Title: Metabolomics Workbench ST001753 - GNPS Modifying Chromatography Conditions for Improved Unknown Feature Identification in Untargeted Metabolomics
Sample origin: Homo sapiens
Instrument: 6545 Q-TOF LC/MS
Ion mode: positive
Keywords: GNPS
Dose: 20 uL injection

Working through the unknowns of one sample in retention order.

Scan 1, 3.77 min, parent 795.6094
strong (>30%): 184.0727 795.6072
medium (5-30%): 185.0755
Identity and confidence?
Likely the lipid PC O-38:5 (C46H84NO7P, [M+H]+). The selected precursor is its M+1 isotope peak. (p = 0.90)

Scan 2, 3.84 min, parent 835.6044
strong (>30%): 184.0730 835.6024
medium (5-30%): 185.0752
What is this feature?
Likely the lipid PC 40:6 (C48H84NO8P, [M+H]+). The selected precursor is its M+1 isotope peak. (p = 0.77)

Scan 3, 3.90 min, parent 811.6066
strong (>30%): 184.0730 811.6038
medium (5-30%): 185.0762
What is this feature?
[M+H]+ of PC 38:4, C46H84NO8P. The selected precursor is its M+1 isotope peak. (p = 0.91)
